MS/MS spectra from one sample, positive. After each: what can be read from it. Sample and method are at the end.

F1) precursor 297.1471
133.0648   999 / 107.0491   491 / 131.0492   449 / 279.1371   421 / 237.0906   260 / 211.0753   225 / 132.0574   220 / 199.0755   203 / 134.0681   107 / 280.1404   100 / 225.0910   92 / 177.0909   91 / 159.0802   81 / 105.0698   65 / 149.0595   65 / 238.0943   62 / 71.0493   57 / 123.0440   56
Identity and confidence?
Composition C19H21O3+; not identified further. A better scan would help confirm this. Observed at 2.5 min.
Assigned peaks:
  71.0493 C4H7O+
  105.0698 C8H9+
  107.0491 C7H7O+
  123.0440 C7H7O2+
  131.0492 C9H7O+
  133.0648 C9H9O+
  149.0595 C9H9O2+
  159.0802 C11H11O+
  177.0909 C11H13O2+
  199.0755 C13H11O2+ loss of C6H10O
  211.0753 C14H11O2+ loss of C5H10O
  225.0910 C15H13O2+ loss of C4H8O
  237.0906 C16H13O2+ loss of C3H8O
  279.1371 C19H19O2+ loss of H2O
Chance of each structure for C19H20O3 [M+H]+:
  acerogenin C, O=C1CCCCc2ccc(O)c(c2)Oc2ccc(cc2)CC1: 7%
  Acerogenin L, O=C1CCCCc2ccc(cc2)Oc2cc(ccc2O)CC1: 5%
  other: 88%

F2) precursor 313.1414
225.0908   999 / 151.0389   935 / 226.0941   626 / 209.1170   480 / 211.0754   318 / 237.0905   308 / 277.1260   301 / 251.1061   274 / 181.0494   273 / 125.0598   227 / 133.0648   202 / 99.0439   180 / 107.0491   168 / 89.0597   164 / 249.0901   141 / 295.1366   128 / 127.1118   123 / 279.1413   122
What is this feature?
Best ion formula, uncertain: C19H21O4+. A better scan would help confirm this. Observed at 2.5 min.
Assigned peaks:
  99.0439 C5H7O2+
  107.0491 C7H7O+
  125.0598 C7H9O2+
  127.1118 C8H15O+
  133.0648 C9H9O+
  151.0389 C8H7O3+
  181.0494 C9H9O4+
  209.1170 C12H17O3+
  211.0754 C14H11O2+
  225.0908 C15H13O2+ loss of C4H8O2
  237.0905 C16H13O2+ loss of C3H8O2
  249.0901 C17H13O2+ loss of C2H8O2
  251.1061 C17H15O2+ loss of C2H6O2

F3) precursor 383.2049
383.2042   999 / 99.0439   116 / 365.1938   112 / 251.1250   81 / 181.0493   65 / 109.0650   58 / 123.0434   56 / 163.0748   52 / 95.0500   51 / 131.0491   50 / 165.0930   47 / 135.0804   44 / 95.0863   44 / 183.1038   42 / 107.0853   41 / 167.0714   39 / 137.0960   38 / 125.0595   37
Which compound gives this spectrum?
Best ion formula, uncertain: C18H32NaO7+. Observed at 2.5 min.
Assigned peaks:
  95.0500 C6H7O+
  95.0863 C7H11+
  99.0439 C5H7O2+
  107.0853 C8H11+
  109.0650 C7H9O+
  123.0434 C7H7O2+
  125.0595 C7H9O2+
  131.0491 C9H7O+
  135.0804 C9H11O+
  137.0960 C9H13O+
  163.0748 C10H11O2+
  167.0714 C9H11O3+
  181.0493 C9H9O4+
  251.1250 C12H20NaO4+
  365.1938 C18H30NaO6+ loss of H2O
  383.2042 C18H32NaO7+ precursor

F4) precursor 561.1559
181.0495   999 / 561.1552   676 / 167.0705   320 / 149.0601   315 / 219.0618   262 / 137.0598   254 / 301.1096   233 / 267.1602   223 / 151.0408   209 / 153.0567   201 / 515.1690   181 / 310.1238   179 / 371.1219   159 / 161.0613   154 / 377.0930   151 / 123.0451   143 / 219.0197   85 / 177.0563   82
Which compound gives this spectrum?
By mass alone: 123.0451 C7H7O2+. No confident formula. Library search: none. Observed at 2.5 min.

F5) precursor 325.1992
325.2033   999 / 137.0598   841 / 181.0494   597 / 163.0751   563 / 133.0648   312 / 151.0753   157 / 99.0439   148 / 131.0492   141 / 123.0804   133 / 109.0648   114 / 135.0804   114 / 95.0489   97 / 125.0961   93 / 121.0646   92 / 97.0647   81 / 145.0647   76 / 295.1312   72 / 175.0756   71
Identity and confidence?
Likely formula C18H28O5 ([M+H]+, ion C18H29O5+). A better scan would help confirm this. Observed at 2.5 min.
Assigned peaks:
  95.0489 C6H7O+
  97.0647 C6H9O+
  99.0439 C5H7O2+
  109.0648 C7H9O+
  121.0646 C8H9O+
  131.0492 C9H7O+
  133.0648 C9H9O+
  135.0804 C9H11O+
  137.0598 C8H9O2+
  145.0647 C10H9O+
  151.0753 C9H11O2+
  163.0751 C10H11O2+
  175.0756 C11H11O2+
  181.0494 C9H9O4+
  325.2033 C18H29O5+ precursor

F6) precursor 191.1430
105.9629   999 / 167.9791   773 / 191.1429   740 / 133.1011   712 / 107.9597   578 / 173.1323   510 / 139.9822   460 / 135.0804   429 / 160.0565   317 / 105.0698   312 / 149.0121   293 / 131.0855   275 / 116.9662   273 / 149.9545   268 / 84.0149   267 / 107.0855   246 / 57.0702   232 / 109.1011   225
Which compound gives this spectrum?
Composition C13H19O+; not identified further. Some main peaks are unassigned, so the spectrum may be mixed. Observed at 2.5 min.

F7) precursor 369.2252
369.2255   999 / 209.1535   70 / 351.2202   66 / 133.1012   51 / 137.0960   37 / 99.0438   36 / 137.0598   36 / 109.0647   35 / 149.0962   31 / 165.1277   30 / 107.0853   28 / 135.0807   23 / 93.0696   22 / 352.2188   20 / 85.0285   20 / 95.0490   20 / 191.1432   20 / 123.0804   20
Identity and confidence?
Best ion formula, uncertain: C20H33O6+. The call may need more than this one scan. Observed at 2.5 min.
Assigned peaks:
  85.0285 C4H5O2+
  93.0696 C7H9+
  95.0490 C6H7O+
  99.0438 C5H7O2+
  107.0853 C8H11+
  109.0647 C7H9O+
  133.1012 C10H13+
  135.0807 C9H11O+
  137.0598 C8H9O2+
  137.0960 C9H13O+
  149.0962 C10H13O+
  165.1277 C11H17O+
  191.1432 C13H19O+
  209.1535 C13H21O2+
  369.2255 C20H33O6+ precursor

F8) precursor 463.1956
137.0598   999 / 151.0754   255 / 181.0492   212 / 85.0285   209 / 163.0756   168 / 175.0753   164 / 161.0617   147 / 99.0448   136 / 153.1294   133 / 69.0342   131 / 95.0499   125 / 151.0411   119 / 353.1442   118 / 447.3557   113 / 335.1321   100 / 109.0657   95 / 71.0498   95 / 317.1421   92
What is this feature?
Best ion formula, uncertain: C24H31O9+. Observed at 2.5 min.
Assigned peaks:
  69.0342 C4H5O+
  71.0498 C4H7O+
  85.0285 C4H5O2+
  95.0499 C6H7O+
  99.0448 C5H7O2+
  109.0657 C7H9O+
  137.0598 C8H9O2+
  151.0754 C9H11O2+
  163.0756 C10H11O2+
  175.0753 C11H11O2+
  181.0492 C9H9O4+
  335.1321 C14H23O9+

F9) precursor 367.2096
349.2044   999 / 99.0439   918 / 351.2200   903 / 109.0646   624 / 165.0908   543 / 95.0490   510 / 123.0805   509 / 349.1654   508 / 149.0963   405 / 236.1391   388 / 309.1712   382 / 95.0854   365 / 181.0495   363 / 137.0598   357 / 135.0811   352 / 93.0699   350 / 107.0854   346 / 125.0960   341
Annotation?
By mass alone: 135.0811 C9H11O+, 107.0854 C8H11+, 95.0854 C7H11+, 93.0699 C7H9+. No confident formula. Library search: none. Observed at 2.5 min.

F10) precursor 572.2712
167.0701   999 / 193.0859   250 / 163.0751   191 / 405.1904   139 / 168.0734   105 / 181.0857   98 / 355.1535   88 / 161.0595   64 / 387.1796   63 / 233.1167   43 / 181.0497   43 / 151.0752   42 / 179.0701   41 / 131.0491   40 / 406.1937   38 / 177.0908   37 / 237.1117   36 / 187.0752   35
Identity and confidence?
Tentatively Ssioriside, COc1cc(CC(CO)C(COC2OCC(O)C(O)C2O)Cc2cc(OC)c(O)c(OC)c2)cc(OC)c1O or a related isomer (C27H38O12, [M+NH4]+). Observed at 2.5 min.
Assigned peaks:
  131.0491 C9H7O+
  151.0752 C9H11O2+
  161.0595 C10H9O2+
  163.0751 C10H11O2+
  167.0701 C9H11O3+
  179.0701 C10H11O3+
  181.0497 C9H9O4+
  181.0857 C10H13O3+
  193.0859 C11H13O3+
  233.1167 C14H17O3+
  405.1904 C22H29O7+
Chance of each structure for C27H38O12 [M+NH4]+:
  Ssioriside, COc1cc(CC(CO)C(COC2OCC(O)C(O)C2O)Cc2cc(OC)c(O)c(OC)c2)cc(OC)c1O: 69%
  other: 31%

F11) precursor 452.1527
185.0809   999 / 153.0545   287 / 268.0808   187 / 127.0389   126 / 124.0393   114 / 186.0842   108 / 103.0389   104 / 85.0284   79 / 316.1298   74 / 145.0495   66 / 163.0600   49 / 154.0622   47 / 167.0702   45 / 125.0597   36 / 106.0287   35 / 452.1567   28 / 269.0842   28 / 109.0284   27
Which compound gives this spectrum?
Likely formula C21H25NO10 ([M+H]+, ion C21H26NO10+). Observed at 2.5 min.
Assigned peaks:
  85.0284 C4H5O2+
  103.0389 C4H7O3+
  124.0393 C6H6NO2+
  127.0389 C6H7O3+
  145.0495 C6H9O4+
  153.0545 C8H9O3+
  163.0600 C6H11O5+
  167.0702 C9H11O3+
  185.0809 C9H13O4+
  268.0808 C12H14NO6+
  452.1567 C21H26NO10+ precursor
Chance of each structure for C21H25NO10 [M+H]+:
  COc1cc(OC2OC(COC(=O)c3cccnc3)C(O)C(O)C2O)cc(OC)c1OC (in silico): 22%
  other: 78%

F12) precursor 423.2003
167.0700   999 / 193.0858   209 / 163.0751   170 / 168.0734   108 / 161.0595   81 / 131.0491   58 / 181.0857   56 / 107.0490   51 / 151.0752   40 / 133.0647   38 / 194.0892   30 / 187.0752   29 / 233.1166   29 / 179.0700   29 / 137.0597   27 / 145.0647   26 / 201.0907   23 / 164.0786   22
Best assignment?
Tentatively 5,5'-Dimethoxysecoisolariciresinol, COc1cc(CC(CO)C(CO)Cc2cc(OC)c(O)c(OC)c2)cc(OC)c1O (C22H30O8, [M+H]+). Observed at 2.5 min.
Assigned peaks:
  107.0490 C7H7O+
  131.0491 C9H7O+
  151.0752 C9H11O2+
  161.0595 C10H9O2+
  163.0751 C10H11O2+
  167.0700 C9H11O3+
  181.0857 C10H13O3+
  193.0858 C11H13O3+
Chance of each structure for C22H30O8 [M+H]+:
  5,5'-Dimethoxysecoisolariciresinol, COc1cc(CC(CO)C(CO)Cc2cc(OC)c(O)c(OC)c2)cc(OC)c1O: 56%
  COc1cc(CC(O)C(O)CC(O)CCc2cc(OC)c(O)c(OC)c2)ccc1O: 4%
  other: 40%

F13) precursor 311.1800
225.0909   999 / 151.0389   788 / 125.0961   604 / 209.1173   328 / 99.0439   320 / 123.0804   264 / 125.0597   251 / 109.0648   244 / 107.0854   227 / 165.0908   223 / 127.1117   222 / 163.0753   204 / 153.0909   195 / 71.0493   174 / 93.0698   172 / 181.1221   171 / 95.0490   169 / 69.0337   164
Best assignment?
By mass alone: 107.0854 C8H11+, 93.0698 C7H9+. No confident formula. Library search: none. Observed at 2.6 min.

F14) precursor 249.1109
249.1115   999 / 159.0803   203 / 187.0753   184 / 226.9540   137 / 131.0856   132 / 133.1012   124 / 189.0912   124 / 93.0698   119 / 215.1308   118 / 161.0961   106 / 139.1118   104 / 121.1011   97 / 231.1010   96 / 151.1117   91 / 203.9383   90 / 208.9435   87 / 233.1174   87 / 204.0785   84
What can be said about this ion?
Best ion formula, uncertain: C14H17O4+. Observed at 2.6 min.
Assigned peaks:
  93.0698 C7H9+
  121.1011 C9H13+
  131.0856 C10H11+
  133.1012 C10H13+
  151.1117 C10H15O+ loss of C4H2O3
  159.0803 C11H11O+ loss of C3H6O3
  161.0961 C11H13O+ loss of C3H4O3
  187.0753 C12H11O2+ loss of C2H6O2
  189.0912 C12H13O2+ loss of C2H4O2
  231.1010 C14H15O3+ loss of H2O
  249.1115 C14H17O4+ precursor

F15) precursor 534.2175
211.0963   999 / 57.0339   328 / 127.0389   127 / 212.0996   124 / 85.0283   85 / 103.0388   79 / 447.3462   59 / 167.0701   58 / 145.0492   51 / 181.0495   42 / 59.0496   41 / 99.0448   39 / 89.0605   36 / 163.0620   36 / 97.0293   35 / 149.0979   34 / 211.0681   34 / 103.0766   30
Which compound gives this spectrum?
Likely formula C23H32O13 ([M+NH4]+, ion C23H36NO13+). Observed at 2.6 min.
Assigned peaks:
  57.0339 C3H5O+
  59.0496 C3H7O+
  85.0283 C4H5O2+
  103.0388 C4H7O3+
  127.0389 C6H7O3+
  145.0492 C6H9O4+
  167.0701 C9H11O3+
  181.0495 C9H9O4+
  211.0963 C11H15O4+

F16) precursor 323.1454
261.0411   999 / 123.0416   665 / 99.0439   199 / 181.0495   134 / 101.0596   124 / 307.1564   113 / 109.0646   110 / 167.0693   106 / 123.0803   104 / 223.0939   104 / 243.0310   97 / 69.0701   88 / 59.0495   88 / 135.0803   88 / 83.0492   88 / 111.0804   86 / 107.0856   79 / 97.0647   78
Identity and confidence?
By mass alone: 107.0856 C8H11+, 69.0701 C5H9+, 59.0495 C3H7O+. No confident formula. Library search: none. Observed at 2.6 min.

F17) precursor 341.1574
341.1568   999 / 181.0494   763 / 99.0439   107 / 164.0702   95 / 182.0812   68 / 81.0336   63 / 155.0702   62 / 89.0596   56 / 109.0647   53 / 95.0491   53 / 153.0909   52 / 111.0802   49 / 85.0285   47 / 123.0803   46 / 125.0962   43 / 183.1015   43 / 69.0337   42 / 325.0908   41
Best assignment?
By mass alone: 89.0596 C4H9O2+, 85.0285 C4H5O2+. No confident formula. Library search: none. Observed at 2.6 min.

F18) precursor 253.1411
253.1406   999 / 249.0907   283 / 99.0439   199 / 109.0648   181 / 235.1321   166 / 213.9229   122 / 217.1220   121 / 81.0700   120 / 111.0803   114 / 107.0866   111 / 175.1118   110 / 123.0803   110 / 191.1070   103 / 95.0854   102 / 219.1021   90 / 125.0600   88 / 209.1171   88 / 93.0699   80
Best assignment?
Neutral losses: H2O to 235.1321. By mass alone: 95.0854 C7H11+, 81.0700 C6H9+. No confident formula. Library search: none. Observed at 2.6 min.

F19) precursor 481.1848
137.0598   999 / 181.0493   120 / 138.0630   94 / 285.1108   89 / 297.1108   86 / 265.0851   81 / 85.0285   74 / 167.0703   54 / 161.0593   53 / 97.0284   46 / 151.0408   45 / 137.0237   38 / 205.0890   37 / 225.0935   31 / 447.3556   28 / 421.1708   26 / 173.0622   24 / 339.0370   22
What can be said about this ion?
Likely formula C27H28O8 ([M+H]+, ion C27H29O8+). Observed at 2.6 min.
Assigned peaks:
  85.0285 C4H5O2+
  97.0284 C5H5O2+
  137.0598 C8H9O2+
  161.0593 C10H9O2+
  167.0703 C9H11O3+
  181.0493 C9H9O4+
  265.0851 C17H13O3+
  285.1108 C17H17O4+
  297.1108 C18H17O4+

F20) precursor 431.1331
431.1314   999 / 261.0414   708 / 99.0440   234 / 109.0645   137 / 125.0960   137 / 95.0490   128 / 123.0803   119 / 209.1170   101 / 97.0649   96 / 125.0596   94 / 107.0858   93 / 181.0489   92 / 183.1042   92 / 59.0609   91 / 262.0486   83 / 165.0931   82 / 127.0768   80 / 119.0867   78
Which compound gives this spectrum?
By mass alone: 119.0867 C9H11+, 107.0858 C8H11+, 59.0609 C2H7N2+. No confident formula. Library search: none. Observed at 2.6 min.

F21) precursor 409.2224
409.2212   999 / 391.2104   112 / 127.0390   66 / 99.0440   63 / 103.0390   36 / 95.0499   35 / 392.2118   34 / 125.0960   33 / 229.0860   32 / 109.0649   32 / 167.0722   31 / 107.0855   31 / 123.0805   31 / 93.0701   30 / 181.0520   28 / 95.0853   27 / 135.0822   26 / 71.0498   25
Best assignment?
Likely formula C20H34O7 ([M+Na]+, ion C20H34NaO7+). Observed at 2.7 min.
Assigned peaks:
  71.0498 C4H7O+
  93.0701 C7H9+
  95.0499 C6H7O+
  95.0853 C7H11+
  99.0440 C5H7O2+
  103.0390 C4H7O3+
  107.0855 C8H11+
  109.0649 C7H9O+
  127.0390 C6H7O3+
  391.2104 C20H32NaO6+ loss of H2O
  409.2212 C20H34NaO7+ precursor

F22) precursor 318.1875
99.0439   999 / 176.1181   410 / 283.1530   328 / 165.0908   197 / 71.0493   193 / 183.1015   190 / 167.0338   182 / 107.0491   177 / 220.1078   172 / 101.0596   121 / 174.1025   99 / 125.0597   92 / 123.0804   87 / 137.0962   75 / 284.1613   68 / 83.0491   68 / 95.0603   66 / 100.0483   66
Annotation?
By mass alone: 95.0603 C5H7N2+. No confident formula. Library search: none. Observed at 2.7 min.

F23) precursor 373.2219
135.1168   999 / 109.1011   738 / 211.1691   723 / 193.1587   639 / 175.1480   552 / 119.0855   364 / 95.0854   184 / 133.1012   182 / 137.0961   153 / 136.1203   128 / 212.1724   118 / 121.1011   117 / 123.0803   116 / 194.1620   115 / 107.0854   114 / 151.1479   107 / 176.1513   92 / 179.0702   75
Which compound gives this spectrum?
Likely formula C19H32O7 ([M+H]+, ion C19H33O7+). Observed at 2.7 min.
Assigned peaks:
  95.0854 C7H11+
  107.0854 C8H11+
  109.1011 C8H13+
  119.0855 C9H11+
  121.1011 C9H13+
  133.1012 C10H13+
  135.1168 C10H15+
  137.0961 C9H13O+
  151.1479 C11H19+
  175.1480 C13H19+
  179.0702 C10H11O3+
  193.1587 C13H21O+
  211.1691 C13H23O2+
Chance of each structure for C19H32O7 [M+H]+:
  CC1=CC(=O)CC(C)(C)C1CCC(C)OC1OC(CO)C(O)C(O)C1O: 12%
  other: 88%

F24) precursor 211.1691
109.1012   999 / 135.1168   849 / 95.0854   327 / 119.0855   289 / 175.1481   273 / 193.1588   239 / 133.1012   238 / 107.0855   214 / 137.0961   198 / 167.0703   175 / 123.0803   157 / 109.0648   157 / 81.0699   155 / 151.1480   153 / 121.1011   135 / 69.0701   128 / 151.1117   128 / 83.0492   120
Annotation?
Likely formula C13H22O2 ([M+H]+, ion C13H23O2+). Observed at 2.7 min.
Assigned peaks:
  69.0701 C5H9+
  81.0699 C6H9+
  83.0492 C5H7O+
  95.0854 C7H11+
  107.0855 C8H11+
  109.0648 C7H9O+
  109.1012 C8H13+
  121.1011 C9H13+ loss of C4H10O2
  133.1012 C10H13+ loss of C3H10O2
  135.1168 C10H15+ loss of C3H8O2
  137.0961 C9H13O+ loss of C4H10O
  151.1117 C10H15O+ loss of C3H8O
  151.1480 C11H19+ loss of C2H4O2
  175.1481 C13H19+ loss of 2 H2O
  193.1588 C13H21O+ loss of H2O

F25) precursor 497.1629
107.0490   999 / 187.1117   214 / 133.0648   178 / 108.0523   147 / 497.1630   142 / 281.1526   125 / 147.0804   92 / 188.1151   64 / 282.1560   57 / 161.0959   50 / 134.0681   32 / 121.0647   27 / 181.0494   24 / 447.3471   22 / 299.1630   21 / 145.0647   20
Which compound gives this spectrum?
Likely formula C21H30O12 ([M+Na]+, ion C21H30NaO12+). A better scan would help confirm this. Observed at 2.7 min.
Assigned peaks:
  107.0490 C7H7O+
  133.0648 C9H9O+
  147.0804 C10H11O+
  161.0959 C11H13O+
  187.1117 C13H15O+
  497.1630 C21H30NaO12+ precursor

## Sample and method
Organism: Homo sapiens
Instrument: Q Exactive
Study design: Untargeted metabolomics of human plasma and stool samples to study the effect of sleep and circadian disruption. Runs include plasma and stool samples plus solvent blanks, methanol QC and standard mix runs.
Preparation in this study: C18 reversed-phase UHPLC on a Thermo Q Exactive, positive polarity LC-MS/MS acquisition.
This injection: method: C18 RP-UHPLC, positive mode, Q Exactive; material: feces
Study: ONR HumanStudy
